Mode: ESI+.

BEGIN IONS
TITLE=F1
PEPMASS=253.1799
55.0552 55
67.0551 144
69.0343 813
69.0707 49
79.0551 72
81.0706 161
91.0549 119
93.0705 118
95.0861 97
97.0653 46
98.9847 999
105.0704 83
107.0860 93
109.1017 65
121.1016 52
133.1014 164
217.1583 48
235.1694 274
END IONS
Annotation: Ion formula C15H25O3+; adduct and structure open. CE 27.5.
Assigned peaks: 55.0552 C4H7+ (C11H18O3 lost) | 67.0551 C5H7+ (C10H18O3 lost) | 69.0343 C4H5O+ (C11H20O2 lost) | 69.0707 C5H9+ (C10H16O3 lost) | 79.0551 C6H7+ (C9H18O3 lost) | 81.0706 C6H9+ (C9H16O3 lost) | 91.0549 C7H7+ (C8H18O3 lost) | 93.0705 C7H9+ (C8H16O3 lost) | 95.0861 C7H11+ (C8H14O3 lost) | 97.0653 C6H9O+ (C9H16O2 lost) | 105.0704 C8H9+ (C7H16O3 lost) | 107.0860 C8H11+ (C7H14O3 lost) | 109.1017 C8H13+ (C7H12O3 lost) | 121.1016 C9H13+ (C6H12O3 lost) | 133.1014 C10H13+ (C5H12O3 lost) | 217.1583 C15H21O+ (2 H2O lost) | 235.1694 C15H23O2+ (H2O lost)

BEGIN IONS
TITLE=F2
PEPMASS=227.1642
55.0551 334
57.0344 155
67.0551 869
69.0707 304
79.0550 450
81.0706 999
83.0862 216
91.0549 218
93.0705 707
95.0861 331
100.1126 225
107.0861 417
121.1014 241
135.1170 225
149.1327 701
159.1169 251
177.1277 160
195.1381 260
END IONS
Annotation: Likely formula C13H22O3 ([M+H]+, ion C13H23O3+). CE 27.5.
Assigned peaks: 55.0551 C4H7+ (C9H16O3 lost) | 57.0344 C3H5O+ (C10H18O2 lost) | 67.0551 C5H7+ (C8H16O3 lost) | 69.0707 C5H9+ (C8H14O3 lost) | 79.0550 C6H7+ (C7H16O3 lost) | 81.0706 C6H9+ (C7H14O3 lost) | 83.0862 C6H11+ (C7H12O3 lost) | 91.0549 C7H7+ (C6H16O3 lost) | 93.0705 C7H9+ (C6H14O3 lost) | 95.0861 C7H11+ (C6H12O3 lost) | 107.0861 C8H11+ (C5H12O3 lost) | 121.1014 C9H13+ (C4H10O3 lost) | 135.1170 C10H15+ (C3H8O3 lost) | 149.1327 C11H17+ (C2H6O3 lost) | 159.1169 C12H15+ (CH8O3 lost) | 177.1277 C12H17O+ (CH6O2 lost) | 195.1381 C12H19O2+ (CH4O lost)

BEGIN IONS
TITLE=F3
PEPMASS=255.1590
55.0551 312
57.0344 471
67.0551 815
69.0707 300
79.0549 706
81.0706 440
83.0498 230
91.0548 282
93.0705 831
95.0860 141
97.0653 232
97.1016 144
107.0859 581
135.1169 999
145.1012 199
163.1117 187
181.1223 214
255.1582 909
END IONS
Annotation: Likely formula C14H22O4 ([M+H]+, ion C14H23O4+). CE 27.5.
Assigned peaks: 55.0551 C4H7+ | 57.0344 C3H5O+ (C11H18O3 lost) | 67.0551 C5H7+ (C9H16O4 lost) | 69.0707 C5H9+ (C9H14O4 lost) | 79.0549 C6H7+ (C8H16O4 lost) | 81.0706 C6H9+ (C8H14O4 lost) | 83.0498 C5H7O+ (C9H16O3 lost) | 91.0548 C7H7+ (C7H16O4 lost) | 93.0705 C7H9+ (C7H14O4 lost) | 95.0860 C7H11+ (C7H12O4 lost) | 97.0653 C6H9O+ (C8H14O3 lost) | 97.1016 C7H13+ (C7H10O4 lost) | 107.0859 C8H11+ (C6H12O4 lost) | 135.1169 C10H15+ (C4H8O4 lost) | 145.1012 C11H13+ (C3H10O4 lost) | 163.1117 C11H15O+ (C3H8O3 lost) | 181.1223 C11H17O2+ (C3H6O2 lost) | 255.1582 C14H23O4+ (precursor)

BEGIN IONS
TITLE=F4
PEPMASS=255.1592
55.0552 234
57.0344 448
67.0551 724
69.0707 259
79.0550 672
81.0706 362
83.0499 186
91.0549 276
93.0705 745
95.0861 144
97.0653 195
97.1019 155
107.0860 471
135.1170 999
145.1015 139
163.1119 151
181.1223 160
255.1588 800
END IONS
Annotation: Likely formula C14H22O4 ([M+H]+, ion C14H23O4+). CE 27.5.
Assigned peaks: 55.0552 C4H7+ | 57.0344 C3H5O+ (C11H18O3 lost) | 67.0551 C5H7+ (C9H16O4 lost) | 69.0707 C5H9+ (C9H14O4 lost) | 79.0550 C6H7+ (C8H16O4 lost) | 81.0706 C6H9+ (C8H14O4 lost) | 83.0499 C5H7O+ (C9H16O3 lost) | 91.0549 C7H7+ (C7H16O4 lost) | 93.0705 C7H9+ (C7H14O4 lost) | 95.0861 C7H11+ (C7H12O4 lost) | 97.0653 C6H9O+ (C8H14O3 lost) | 97.1019 C7H13+ (C7H10O4 lost) | 107.0860 C8H11+ (C6H12O4 lost) | 135.1170 C10H15+ (C4H8O4 lost) | 145.1015 C11H13+ (C3H10O4 lost) | 163.1119 C11H15O+ (C3H8O3 lost) | 181.1223 C11H17O2+ (C3H6O2 lost) | 255.1588 C14H23O4+ (precursor)

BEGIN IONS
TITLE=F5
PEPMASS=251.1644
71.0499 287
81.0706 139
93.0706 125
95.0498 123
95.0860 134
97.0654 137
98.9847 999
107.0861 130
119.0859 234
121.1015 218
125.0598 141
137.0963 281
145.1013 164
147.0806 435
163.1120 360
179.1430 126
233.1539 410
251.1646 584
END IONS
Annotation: Likely formula C15H22O3 ([M+H]+, ion C15H23O3+). CE 27.5.
Assigned peaks: 71.0499 C4H7O+ (C11H16O2 lost) | 81.0706 C6H9+ (C9H14O3 lost) | 93.0706 C7H9+ (C8H14O3 lost) | 95.0498 C6H7O+ (C9H16O2 lost) | 95.0860 C7H11+ (C8H12O3 lost) | 97.0654 C6H9O+ (C9H14O2 lost) | 107.0861 C8H11+ (C7H12O3 lost) | 119.0859 C9H11+ (C6H12O3 lost) | 121.1015 C9H13+ (C6H10O3 lost) | 125.0598 C7H9O2+ (C8H14O lost) | 137.0963 C9H13O+ (C6H10O2 lost) | 145.1013 C11H13+ (C4H10O3 lost) | 147.0806 C10H11O+ (C5H12O2 lost) | 163.1120 C11H15O+ (C4H8O2 lost) | 179.1430 C12H19O+ (C3H4O2 lost) | 233.1539 C15H21O2+ (H2O lost) | 251.1646 C15H23O3+ (precursor)

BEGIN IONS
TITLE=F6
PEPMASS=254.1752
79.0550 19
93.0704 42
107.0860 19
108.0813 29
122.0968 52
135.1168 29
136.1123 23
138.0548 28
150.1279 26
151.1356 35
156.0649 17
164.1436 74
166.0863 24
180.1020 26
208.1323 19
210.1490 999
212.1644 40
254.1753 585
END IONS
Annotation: Best ion formula, uncertain: C14H24NO3+. CE 27.5.
Assigned peaks: 93.0704 C7H9+ (C7H15NO3 lost) | 122.0968 C8H12N+ (C6H12O3 lost) | 164.1436 C11H18N+ (C3H6O3 lost) | 210.1490 C12H20NO2+ (C2H4O lost) | 212.1644 C12H22NO2+ (C2H2O lost) | 254.1753 C14H24NO3+ (precursor)

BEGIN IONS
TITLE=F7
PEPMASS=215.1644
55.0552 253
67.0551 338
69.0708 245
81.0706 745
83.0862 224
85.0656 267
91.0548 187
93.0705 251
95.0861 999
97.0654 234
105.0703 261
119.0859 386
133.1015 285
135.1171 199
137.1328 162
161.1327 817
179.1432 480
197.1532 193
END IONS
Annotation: Likely formula C12H22O3 ([M+H]+, ion C12H23O3+). CE 27.5.
Assigned peaks: 55.0552 C4H7+ (C8H16O3 lost) | 67.0551 C5H7+ (C7H16O3 lost) | 69.0708 C5H9+ (C7H14O3 lost) | 81.0706 C6H9+ (C6H14O3 lost) | 83.0862 C6H11+ (C6H12O3 lost) | 85.0656 C5H9O+ (C7H14O2 lost) | 91.0548 C7H7+ (C5H16O3 lost) | 93.0705 C7H9+ (C5H14O3 lost) | 95.0861 C7H11+ (C5H12O3 lost) | 97.0654 C6H9O+ (C6H14O2 lost) | 105.0703 C8H9+ (C4H14O3 lost) | 119.0859 C9H11+ (C3H12O3 lost) | 133.1015 C10H13+ (C2H10O3 lost) | 135.1171 C10H15+ (C2H8O3 lost) | 137.1328 C10H17+ (C2H6O3 lost) | 161.1327 C12H17+ (3 H2O lost) | 179.1432 C12H19O+ (2 H2O lost) | 197.1532 C12H21O2+ (H2O lost)

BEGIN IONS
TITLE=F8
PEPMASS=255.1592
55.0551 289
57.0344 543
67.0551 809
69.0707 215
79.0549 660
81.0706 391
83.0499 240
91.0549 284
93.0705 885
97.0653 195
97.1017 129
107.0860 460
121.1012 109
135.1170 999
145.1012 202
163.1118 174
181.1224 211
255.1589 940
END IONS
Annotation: Likely formula C14H22O4 ([M+H]+, ion C14H23O4+). CE 27.5.
Assigned peaks: 55.0551 C4H7+ | 57.0344 C3H5O+ (C11H18O3 lost) | 67.0551 C5H7+ (C9H16O4 lost) | 69.0707 C5H9+ (C9H14O4 lost) | 79.0549 C6H7+ (C8H16O4 lost) | 81.0706 C6H9+ (C8H14O4 lost) | 83.0499 C5H7O+ (C9H16O3 lost) | 91.0549 C7H7+ (C7H16O4 lost) | 93.0705 C7H9+ (C7H14O4 lost) | 97.0653 C6H9O+ (C8H14O3 lost) | 97.1017 C7H13+ (C7H10O4 lost) | 107.0860 C8H11+ (C6H12O4 lost) | 121.1012 C9H13+ (C5H10O4 lost) | 135.1170 C10H15+ (C4H8O4 lost) | 145.1012 C11H13+ (C3H10O4 lost) | 163.1118 C11H15O+ (C3H8O3 lost) | 181.1224 C11H17O2+ (C3H6O2 lost) | 255.1589 C14H23O4+ (precursor)

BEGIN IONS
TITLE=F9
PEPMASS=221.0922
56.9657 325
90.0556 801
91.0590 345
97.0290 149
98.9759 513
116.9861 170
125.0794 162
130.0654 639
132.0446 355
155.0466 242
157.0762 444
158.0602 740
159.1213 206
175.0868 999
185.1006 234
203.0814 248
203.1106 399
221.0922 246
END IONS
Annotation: Likely formula C11H12N2O3 ([M+H]+, ion C11H13N2O3+). CE 27.5.
Assigned peaks: 90.0556 C3H8NO2+ (C8H5NO lost) | 97.0290 C5H5O2+ (C6H8N2O lost) | 130.0654 C9H8N+ (C2H5NO3 lost) | 132.0446 C8H6NO+ (C3H7NO2 lost) | 157.0762 C10H9N2+ (CH2O2 + H2O lost) | 158.0602 C10H8NO+ (CH5NO2 lost) | 175.0868 C10H11N2O+ (CH2O2 lost) | 203.0814 C11H11N2O2+ (H2O lost) | 221.0922 C11H13N2O3+ (precursor)
Possible structures for C11H12N2O3 [M+H]+ (probability): Oxindolylalanine, NC(CC1C(=O)Nc2ccccc21)C(=O)O: 0.48 | 2-amino-3-(3-hydroxyindol-3-yl)propanoic acid, NC(CC1(O)C=Nc2ccccc21)C(=O)O: 0.04 | 2-(3-amino-2-oxo-3,4-dihydro-1H-quinolin-4-yl)acetic acid, NC1C(=O)Nc2ccccc2C1CC(=O)O: 0.04 | other: 0.44

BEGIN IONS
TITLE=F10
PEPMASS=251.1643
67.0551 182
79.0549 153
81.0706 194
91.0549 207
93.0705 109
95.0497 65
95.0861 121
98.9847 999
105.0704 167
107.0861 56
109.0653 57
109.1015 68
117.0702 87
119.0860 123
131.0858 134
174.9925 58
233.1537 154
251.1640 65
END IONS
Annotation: Ion formula C15H23O3+; adduct and structure open. CE 27.5.
Assigned peaks: 67.0551 C5H7+ (C10H16O3 lost) | 79.0549 C6H7+ (C9H16O3 lost) | 81.0706 C6H9+ (C9H14O3 lost) | 91.0549 C7H7+ (C8H16O3 lost) | 93.0705 C7H9+ (C8H14O3 lost) | 95.0497 C6H7O+ (C9H16O2 lost) | 95.0861 C7H11+ (C8H12O3 lost) | 105.0704 C8H9+ (C7H14O3 lost) | 107.0861 C8H11+ (C7H12O3 lost) | 109.0653 C7H9O+ (C8H14O2 lost) | 109.1015 C8H13+ (C7H10O3 lost) | 117.0702 C9H9+ (C6H14O3 lost) | 119.0860 C9H11+ (C6H12O3 lost) | 131.0858 C10H11+ (C5H12O3 lost) | 233.1537 C15H21O2+ (H2O lost) | 251.1640 C15H23O3+ (precursor)

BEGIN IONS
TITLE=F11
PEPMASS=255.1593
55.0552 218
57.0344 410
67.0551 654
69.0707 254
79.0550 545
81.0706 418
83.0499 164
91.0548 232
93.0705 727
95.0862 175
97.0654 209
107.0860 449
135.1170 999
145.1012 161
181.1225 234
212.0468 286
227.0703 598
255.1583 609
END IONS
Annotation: Likely formula C14H22O4 ([M+H]+, ion C14H23O4+). CE 27.5.
Assigned peaks: 55.0552 C4H7+ | 57.0344 C3H5O+ (C11H18O3 lost) | 67.0551 C5H7+ (C9H16O4 lost) | 69.0707 C5H9+ (C9H14O4 lost) | 79.0550 C6H7+ (C8H16O4 lost) | 81.0706 C6H9+ (C8H14O4 lost) | 83.0499 C5H7O+ (C9H16O3 lost) | 91.0548 C7H7+ (C7H16O4 lost) | 93.0705 C7H9+ (C7H14O4 lost) | 95.0862 C7H11+ (C7H12O4 lost) | 97.0654 C6H9O+ (C8H14O3 lost) | 107.0860 C8H11+ (C6H12O4 lost) | 135.1170 C10H15+ (C4H8O4 lost) | 145.1012 C11H13+ (C3H10O4 lost) | 181.1225 C11H17O2+ (C3H6O2 lost) | 255.1583 C14H23O4+ (precursor)

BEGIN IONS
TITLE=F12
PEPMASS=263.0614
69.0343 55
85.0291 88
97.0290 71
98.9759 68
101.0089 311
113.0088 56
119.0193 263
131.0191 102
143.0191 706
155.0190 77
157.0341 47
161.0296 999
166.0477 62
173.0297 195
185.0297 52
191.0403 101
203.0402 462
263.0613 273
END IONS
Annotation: Mass differences fit C2H4O2 to 203.0402, C5H8O4 to 131.0191, C6H10O5 to 101.0089. CE 27.5.

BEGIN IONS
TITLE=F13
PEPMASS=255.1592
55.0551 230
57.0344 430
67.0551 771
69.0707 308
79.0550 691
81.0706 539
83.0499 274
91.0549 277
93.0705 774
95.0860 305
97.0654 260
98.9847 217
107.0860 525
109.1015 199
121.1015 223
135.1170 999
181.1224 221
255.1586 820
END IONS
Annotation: Likely formula C14H22O4 ([M+H]+, ion C14H23O4+). CE 27.5.
Assigned peaks: 55.0551 C4H7+ | 57.0344 C3H5O+ (C11H18O3 lost) | 67.0551 C5H7+ (C9H16O4 lost) | 69.0707 C5H9+ (C9H14O4 lost) | 79.0550 C6H7+ (C8H16O4 lost) | 81.0706 C6H9+ (C8H14O4 lost) | 83.0499 C5H7O+ (C9H16O3 lost) | 91.0549 C7H7+ (C7H16O4 lost) | 93.0705 C7H9+ (C7H14O4 lost) | 95.0860 C7H11+ (C7H12O4 lost) | 97.0654 C6H9O+ (C8H14O3 lost) | 107.0860 C8H11+ (C6H12O4 lost) | 109.1015 C8H13+ (C6H10O4 lost) | 121.1015 C9H13+ (C5H10O4 lost) | 135.1170 C10H15+ (C4H8O4 lost) | 181.1224 C11H17O2+ (C3H6O2 lost) | 255.1586 C14H23O4+ (precursor)

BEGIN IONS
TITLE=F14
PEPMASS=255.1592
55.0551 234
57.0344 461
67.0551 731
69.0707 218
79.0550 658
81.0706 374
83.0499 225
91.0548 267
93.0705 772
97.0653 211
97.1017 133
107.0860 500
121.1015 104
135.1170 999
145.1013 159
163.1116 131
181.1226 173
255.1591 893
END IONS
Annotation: Likely formula C14H22O4 ([M+H]+, ion C14H23O4+). CE 27.5.
Assigned peaks: 55.0551 C4H7+ | 57.0344 C3H5O+ (C11H18O3 lost) | 67.0551 C5H7+ (C9H16O4 lost) | 69.0707 C5H9+ (C9H14O4 lost) | 79.0550 C6H7+ (C8H16O4 lost) | 81.0706 C6H9+ (C8H14O4 lost) | 83.0499 C5H7O+ (C9H16O3 lost) | 91.0548 C7H7+ (C7H16O4 lost) | 93.0705 C7H9+ (C7H14O4 lost) | 97.0653 C6H9O+ (C8H14O3 lost) | 97.1017 C7H13+ (C7H10O4 lost) | 107.0860 C8H11+ (C6H12O4 lost) | 121.1015 C9H13+ (C5H10O4 lost) | 135.1170 C10H15+ (C4H8O4 lost) | 145.1013 C11H13+ (C3H10O4 lost) | 163.1116 C11H15O+ (C3H8O3 lost) | 181.1226 C11H17O2+ (C3H6O2 lost) | 255.1591 C14H23O4+ (precursor)

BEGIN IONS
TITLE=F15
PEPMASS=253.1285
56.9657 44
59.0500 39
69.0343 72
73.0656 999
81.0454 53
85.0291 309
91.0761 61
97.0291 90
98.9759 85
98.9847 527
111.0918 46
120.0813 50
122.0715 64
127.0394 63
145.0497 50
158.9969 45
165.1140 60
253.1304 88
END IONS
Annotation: Best ion formula, uncertain: C10H21O7+. This spectrum alone may not be enough to confirm it. CE 27.5.
Assigned peaks: 69.0343 C4H5O+ (C6H16O6 lost) | 73.0656 C4H9O+ (C6H12O6 lost) | 85.0291 C4H5O2+ (C6H16O5 lost) | 91.0761 C4H11O2+ (C6H10O5 lost) | 97.0291 C5H5O2+ (C5H16O5 lost) | 127.0394 C6H7O3+ (C4H14O4 lost) | 253.1304 C10H21O7+ (precursor)

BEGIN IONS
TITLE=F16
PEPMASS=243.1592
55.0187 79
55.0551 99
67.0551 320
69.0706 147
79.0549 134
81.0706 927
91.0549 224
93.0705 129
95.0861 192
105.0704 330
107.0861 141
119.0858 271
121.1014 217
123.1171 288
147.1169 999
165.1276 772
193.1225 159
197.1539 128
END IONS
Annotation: Likely formula C13H22O4 ([M+H]+, ion C13H23O4+). CE 27.5.
Assigned peaks: 55.0187 C3H3O+ (C10H20O3 lost) | 55.0551 C4H7+ (C9H16O4 lost) | 67.0551 C5H7+ (C8H16O4 lost) | 69.0706 C5H9+ (C8H14O4 lost) | 79.0549 C6H7+ (C7H16O4 lost) | 81.0706 C6H9+ (C7H14O4 lost) | 91.0549 C7H7+ (C6H16O4 lost) | 93.0705 C7H9+ (C6H14O4 lost) | 95.0861 C7H11+ (C6H12O4 lost) | 105.0704 C8H9+ (C5H14O4 lost) | 107.0861 C8H11+ (C5H12O4 lost) | 119.0858 C9H11+ (C4H12O4 lost) | 121.1014 C9H13+ (C4H10O4 lost) | 123.1171 C9H15+ (C4H8O4 lost) | 147.1169 C11H15+ (C2H8O4 lost) | 165.1276 C11H17O+ (C2H6O3 lost) | 193.1225 C12H17O2+ (CH6O2 lost) | 197.1539 C12H21O2+ (CH2O2 lost)

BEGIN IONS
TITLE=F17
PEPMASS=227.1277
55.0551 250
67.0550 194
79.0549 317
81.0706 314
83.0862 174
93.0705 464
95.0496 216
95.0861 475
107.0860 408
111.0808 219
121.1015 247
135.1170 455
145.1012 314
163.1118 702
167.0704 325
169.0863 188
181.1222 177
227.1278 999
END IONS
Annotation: Likely formula C12H18O4 ([M+H]+, ion C12H19O4+). CE 27.5.
Assigned peaks: 55.0551 C4H7+ (C8H12O4 lost) | 67.0550 C5H7+ (C7H12O4 lost) | 79.0549 C6H7+ (C6H12O4 lost) | 81.0706 C6H9+ (C6H10O4 lost) | 83.0862 C6H11+ (C6H8O4 lost) | 93.0705 C7H9+ (C5H10O4 lost) | 95.0496 C6H7O+ (C6H12O3 lost) | 95.0861 C7H11+ (C5H8O4 lost) | 107.0860 C8H11+ (C4H8O4 lost) | 111.0808 C7H11O+ (C5H8O3 lost) | 121.1015 C9H13+ (C3H6O4 lost) | 135.1170 C10H15+ (C2H4O4 lost) | 145.1012 C11H13+ (CH6O4 lost) | 163.1118 C11H15O+ (CH2O2 + H2O lost) | 167.0704 C9H11O3+ (C3H8O lost) | 169.0863 C9H13O3+ (C3H6O lost) | 181.1222 C11H17O2+ (CH2O2 lost) | 227.1278 C12H19O4+ (precursor)

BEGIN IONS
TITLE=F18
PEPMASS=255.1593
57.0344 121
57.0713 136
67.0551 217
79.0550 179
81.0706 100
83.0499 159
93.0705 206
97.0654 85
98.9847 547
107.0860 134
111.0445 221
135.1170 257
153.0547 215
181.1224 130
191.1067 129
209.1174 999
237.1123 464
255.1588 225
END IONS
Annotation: Best ion formula, uncertain: C14H23O4+. CE 27.5.
Assigned peaks: 57.0344 C3H5O+ (C11H18O3 lost) | 67.0551 C5H7+ (C9H16O4 lost) | 79.0550 C6H7+ (C8H16O4 lost) | 81.0706 C6H9+ (C8H14O4 lost) | 83.0499 C5H7O+ (C9H16O3 lost) | 93.0705 C7H9+ (C7H14O4 lost) | 97.0654 C6H9O+ (C8H14O3 lost) | 107.0860 C8H11+ (C6H12O4 lost) | 111.0445 C6H7O2+ (C8H16O2 lost) | 135.1170 C10H15+ (C4H8O4 lost) | 153.0547 C8H9O3+ (C6H14O lost) | 181.1224 C11H17O2+ (C3H6O2 lost) | 191.1067 C12H15O2+ (C2H8O2 lost) | 209.1174 C12H17O3+ (C2H6O lost) | 255.1588 C14H23O4+ (precursor)

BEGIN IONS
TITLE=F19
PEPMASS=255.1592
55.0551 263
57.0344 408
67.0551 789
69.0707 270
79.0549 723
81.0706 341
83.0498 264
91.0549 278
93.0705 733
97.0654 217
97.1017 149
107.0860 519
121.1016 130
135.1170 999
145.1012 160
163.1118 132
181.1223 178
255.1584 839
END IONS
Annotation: Likely formula C14H22O4 ([M+H]+, ion C14H23O4+). CE 27.5.
Assigned peaks: 55.0551 C4H7+ | 57.0344 C3H5O+ (C11H18O3 lost) | 67.0551 C5H7+ (C9H16O4 lost) | 69.0707 C5H9+ (C9H14O4 lost) | 79.0549 C6H7+ (C8H16O4 lost) | 81.0706 C6H9+ (C8H14O4 lost) | 83.0498 C5H7O+ (C9H16O3 lost) | 91.0549 C7H7+ (C7H16O4 lost) | 93.0705 C7H9+ (C7H14O4 lost) | 97.0654 C6H9O+ (C8H14O3 lost) | 97.1017 C7H13+ (C7H10O4 lost) | 107.0860 C8H11+ (C6H12O4 lost) | 121.1016 C9H13+ (C5H10O4 lost) | 135.1170 C10H15+ (C4H8O4 lost) | 145.1012 C11H13+ (C3H10O4 lost) | 163.1118 C11H15O+ (C3H8O3 lost) | 181.1223 C11H17O2+ (C3H6O2 lost) | 255.1584 C14H23O4+ (precursor)

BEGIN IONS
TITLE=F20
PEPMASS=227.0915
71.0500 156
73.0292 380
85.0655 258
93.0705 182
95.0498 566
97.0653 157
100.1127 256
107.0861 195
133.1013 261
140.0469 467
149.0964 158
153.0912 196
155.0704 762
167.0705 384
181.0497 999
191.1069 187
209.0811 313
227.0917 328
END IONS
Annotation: Tentatively COc1cc(C(=O)CCO)cc(OC)c1O (C11H14O5, [M+H]+). CE 27.5.
Assigned peaks: 71.0500 C4H7O+ (C7H8O4 lost) | 73.0292 C3H5O2+ (C8H10O3 lost) | 85.0655 C5H9O+ (C6H6O4 lost) | 93.0705 C7H9+ (C4H6O5 lost) | 95.0498 C6H7O+ (C5H8O4 lost) | 97.0653 C6H9O+ (C5H6O4 lost) | 107.0861 C8H11+ (C3H4O5 lost) | 140.0469 C7H8O3+• | 149.0964 C10H13O+ (CH2O4 lost) | 153.0912 C9H13O2+ (C2H2O3 lost) | 155.0704 C8H11O3+ (C3H4O2 lost) | 167.0705 C9H11O3+ (C2H4O2 lost) | 181.0497 C9H9O4+ (C2H6O lost) | 209.0811 C11H13O4+ (H2O lost) | 227.0917 C11H15O5+ (precursor)
Possible structures for C11H14O5 [M+H]+ (probability): COc1cc(C(=O)CCO)cc(OC)c1O: 0.59 | other: 0.41

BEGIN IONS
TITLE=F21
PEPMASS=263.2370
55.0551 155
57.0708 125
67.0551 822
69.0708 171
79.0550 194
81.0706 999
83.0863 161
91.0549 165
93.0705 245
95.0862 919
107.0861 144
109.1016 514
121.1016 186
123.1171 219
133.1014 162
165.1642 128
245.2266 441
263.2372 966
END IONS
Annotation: Ion formula C18H31O+; adduct and structure open. CE 27.5.
Assigned peaks: 55.0551 C4H7+ | 57.0708 C4H9+ | 67.0551 C5H7+ (C13H24O lost) | 69.0708 C5H9+ (C13H22O lost) | 79.0550 C6H7+ (C12H24O lost) | 81.0706 C6H9+ (C12H22O lost) | 83.0863 C6H11+ (C12H20O lost) | 91.0549 C7H7+ (C11H24O lost) | 93.0705 C7H9+ (C11H22O lost) | 95.0862 C7H11+ (C11H20O lost) | 107.0861 C8H11+ (C10H20O lost) | 109.1016 C8H13+ (C10H18O lost) | 121.1016 C9H13+ (C9H18O lost) | 123.1171 C9H15+ (C9H16O lost) | 133.1014 C10H13+ (C8H18O lost) | 165.1642 C12H21+ (C6H10O lost) | 245.2266 C18H29+ (H2O lost) | 263.2372 C18H31O+ (precursor)

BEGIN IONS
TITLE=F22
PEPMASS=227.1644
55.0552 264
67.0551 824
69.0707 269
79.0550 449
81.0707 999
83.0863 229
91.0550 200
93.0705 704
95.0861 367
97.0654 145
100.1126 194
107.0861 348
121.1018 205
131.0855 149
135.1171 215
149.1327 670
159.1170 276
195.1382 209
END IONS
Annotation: Likely formula C13H22O3 ([M+H]+, ion C13H23O3+). CE 27.5.
Assigned peaks: 55.0552 C4H7+ (C9H16O3 lost) | 67.0551 C5H7+ (C8H16O3 lost) | 69.0707 C5H9+ (C8H14O3 lost) | 79.0550 C6H7+ (C7H16O3 lost) | 81.0707 C6H9+ (C7H14O3 lost) | 83.0863 C6H11+ (C7H12O3 lost) | 91.0550 C7H7+ (C6H16O3 lost) | 93.0705 C7H9+ (C6H14O3 lost) | 95.0861 C7H11+ (C6H12O3 lost) | 97.0654 C6H9O+ (C7H14O2 lost) | 107.0861 C8H11+ (C5H12O3 lost) | 121.1018 C9H13+ (C4H10O3 lost) | 131.0855 C10H11+ (C3H12O3 lost) | 135.1171 C10H15+ (C3H8O3 lost) | 149.1327 C11H17+ (C2H6O3 lost) | 159.1170 C12H15+ (CH8O3 lost) | 195.1382 C12H19O2+ (CH4O lost)

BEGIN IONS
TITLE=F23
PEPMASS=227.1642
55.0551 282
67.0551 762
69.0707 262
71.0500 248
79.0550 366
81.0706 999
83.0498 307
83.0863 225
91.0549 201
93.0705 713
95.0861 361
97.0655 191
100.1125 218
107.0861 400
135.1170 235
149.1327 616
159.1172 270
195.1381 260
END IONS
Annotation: Likely formula C13H22O3 ([M+H]+, ion C13H23O3+). CE 27.5.
Assigned peaks: 55.0551 C4H7+ (C9H16O3 lost) | 67.0551 C5H7+ (C8H16O3 lost) | 69.0707 C5H9+ (C8H14O3 lost) | 71.0500 C4H7O+ (C9H16O2 lost) | 79.0550 C6H7+ (C7H16O3 lost) | 81.0706 C6H9+ (C7H14O3 lost) | 83.0498 C5H7O+ (C8H16O2 lost) | 83.0863 C6H11+ (C7H12O3 lost) | 91.0549 C7H7+ (C6H16O3 lost) | 93.0705 C7H9+ (C6H14O3 lost) | 95.0861 C7H11+ (C6H12O3 lost) | 97.0655 C6H9O+ (C7H14O2 lost) | 107.0861 C8H11+ (C5H12O3 lost) | 135.1170 C10H15+ (C3H8O3 lost) | 149.1327 C11H17+ (C2H6O3 lost) | 159.1172 C12H15+ (CH8O3 lost) | 195.1381 C12H19O2+ (CH4O lost)

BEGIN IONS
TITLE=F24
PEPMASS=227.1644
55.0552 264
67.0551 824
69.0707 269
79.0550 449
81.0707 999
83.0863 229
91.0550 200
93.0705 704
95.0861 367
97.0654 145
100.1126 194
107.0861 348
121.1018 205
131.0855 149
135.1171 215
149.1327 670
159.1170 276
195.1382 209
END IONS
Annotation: Likely formula C13H22O3 ([M+H]+, ion C13H23O3+). CE 27.5.
Assigned peaks: 55.0552 C4H7+ (C9H16O3 lost) | 67.0551 C5H7+ (C8H16O3 lost) | 69.0707 C5H9+ (C8H14O3 lost) | 79.0550 C6H7+ (C7H16O3 lost) | 81.0707 C6H9+ (C7H14O3 lost) | 83.0863 C6H11+ (C7H12O3 lost) | 91.0550 C7H7+ (C6H16O3 lost) | 93.0705 C7H9+ (C6H14O3 lost) | 95.0861 C7H11+ (C6H12O3 lost) | 97.0654 C6H9O+ (C7H14O2 lost) | 107.0861 C8H11+ (C5H12O3 lost) | 121.1018 C9H13+ (C4H10O3 lost) | 131.0855 C10H11+ (C3H12O3 lost) | 135.1171 C10H15+ (C3H8O3 lost) | 149.1327 C11H17+ (C2H6O3 lost) | 159.1170 C12H15+ (CH8O3 lost) | 195.1382 C12H19O2+ (CH4O lost)

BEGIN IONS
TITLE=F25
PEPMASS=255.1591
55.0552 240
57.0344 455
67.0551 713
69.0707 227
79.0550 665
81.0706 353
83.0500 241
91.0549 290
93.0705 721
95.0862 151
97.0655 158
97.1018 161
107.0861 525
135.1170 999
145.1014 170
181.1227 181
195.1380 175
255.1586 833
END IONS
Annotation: Likely formula C14H22O4 ([M+H]+, ion C14H23O4+). CE 27.5.
Assigned peaks: 55.0552 C4H7+ | 57.0344 C3H5O+ (C11H18O3 lost) | 67.0551 C5H7+ (C9H16O4 lost) | 69.0707 C5H9+ (C9H14O4 lost) | 79.0550 C6H7+ (C8H16O4 lost) | 81.0706 C6H9+ (C8H14O4 lost) | 83.0500 C5H7O+ (C9H16O3 lost) | 91.0549 C7H7+ (C7H16O4 lost) | 93.0705 C7H9+ (C7H14O4 lost) | 95.0862 C7H11+ (C7H12O4 lost) | 97.0655 C6H9O+ (C8H14O3 lost) | 97.1018 C7H13+ (C7H10O4 lost) | 107.0861 C8H11+ (C6H12O4 lost) | 135.1170 C10H15+ (C4H8O4 lost) | 145.1014 C11H13+ (C3H10O4 lost) | 181.1227 C11H17O2+ (C3H6O2 lost) | 195.1380 C12H19O2+ (C2H4O2 lost) | 255.1586 C14H23O4+ (precursor)

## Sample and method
Source given for the study: Robinia pseudoacacia
Mass spectrometer: Q Exactive
Study: Reference metabolome of Robinia pseudoacacia, several tissues, redundant spectra removed
